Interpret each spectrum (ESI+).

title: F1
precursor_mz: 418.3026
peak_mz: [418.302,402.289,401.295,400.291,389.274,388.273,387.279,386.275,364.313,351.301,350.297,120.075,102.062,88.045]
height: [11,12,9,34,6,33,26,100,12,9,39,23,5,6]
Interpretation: Mass differences fit H2O to 400.291, CH4O to 386.275. Retention 4.5 min.

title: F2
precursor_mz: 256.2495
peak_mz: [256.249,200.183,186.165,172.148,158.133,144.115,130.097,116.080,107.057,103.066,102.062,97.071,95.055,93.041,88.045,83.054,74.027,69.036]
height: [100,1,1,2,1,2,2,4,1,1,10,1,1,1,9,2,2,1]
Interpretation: Unknown. Retention 4.3 min.

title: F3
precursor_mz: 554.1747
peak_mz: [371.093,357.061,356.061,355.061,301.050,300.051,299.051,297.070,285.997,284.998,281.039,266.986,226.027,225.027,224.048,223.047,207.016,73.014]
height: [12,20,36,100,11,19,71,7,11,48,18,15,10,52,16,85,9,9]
annotation: [null,null,"C18H15ClN3OS+ loss of C8H14N4O2","C15H11N6O3S+ loss of C11H18ClN",null,null,"C14H16ClO3S+",null,null,null,null,null,null,null,null,null,null,null]
Interpretation: Best ion formula, uncertain: C26H29ClN7O3S+. Another ion of the same compound would help confirm this. Retention 5.1 min.

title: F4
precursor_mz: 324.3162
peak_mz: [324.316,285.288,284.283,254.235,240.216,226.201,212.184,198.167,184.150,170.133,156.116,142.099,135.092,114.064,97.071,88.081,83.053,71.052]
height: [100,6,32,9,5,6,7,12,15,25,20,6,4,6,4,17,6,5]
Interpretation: No annotation. Retention 5.1 min.

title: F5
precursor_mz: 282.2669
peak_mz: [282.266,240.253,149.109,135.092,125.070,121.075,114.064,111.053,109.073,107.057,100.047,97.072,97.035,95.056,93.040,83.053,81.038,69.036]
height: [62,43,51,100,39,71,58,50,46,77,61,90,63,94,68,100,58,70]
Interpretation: Unknown. Retention 4.4 min.

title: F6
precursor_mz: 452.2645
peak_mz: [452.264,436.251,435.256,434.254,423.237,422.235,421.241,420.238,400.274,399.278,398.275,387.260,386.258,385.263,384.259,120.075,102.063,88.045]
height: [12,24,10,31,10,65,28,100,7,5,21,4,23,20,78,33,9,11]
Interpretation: Mass differences fit H2O to 434.254, CH4O to 420.238. Retention 4.7 min.

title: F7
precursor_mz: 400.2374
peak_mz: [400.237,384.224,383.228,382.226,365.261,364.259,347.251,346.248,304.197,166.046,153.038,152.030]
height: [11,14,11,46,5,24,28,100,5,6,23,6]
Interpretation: Mass differences fit H2O to 382.226, HCl to 364.259. Retention 5.0 min.

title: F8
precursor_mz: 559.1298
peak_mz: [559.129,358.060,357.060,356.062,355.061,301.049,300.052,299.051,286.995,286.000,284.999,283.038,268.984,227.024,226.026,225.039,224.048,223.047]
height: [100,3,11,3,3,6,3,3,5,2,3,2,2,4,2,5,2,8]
annotation: ["C26H25ClN6NaO3S+ precursor",null,null,"C18H15ClN3OS+",null,null,null,null,null,"C9H5N5NaO3S+",null,null,null,null,null,"C8H11ClN2NaO2+",null,null]
Interpretation: Best ion formula, uncertain: C26H25ClN6NaO3S+. A better scan would help confirm this. Retention 5.1 min.
Candidates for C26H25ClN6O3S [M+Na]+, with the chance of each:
N#CCCN(C1CCCC1)S(=O)(=O)c1ccc(Nc2ncc3c(n2)-c2ccc(Cl)cc2NC(=O)C3)cc1 (0.08)
[C-]#[N+]CCN(C1CCCC1)S(=O)(=O)c1ccc(Nc2ncc3c(n2)-c2ccc(Cl)cc2NC(=O)C3)cc1 (0.03)
other (0.89)

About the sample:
Sample origin: Moorena bouillonii
Mass spectrometer: impact HD
Extract: dichloromethane-methanol (2:1)
Material: cyanobacterial biomass
Setting: Paracel Islands
Latitude and longitude as deposited: 16.85 N, 112.35 E
Shrimp association: shrimp
Study: Moorena bouillonii extracts
Keywords: Cyanobacterium, Moorena bouillonii
Accession: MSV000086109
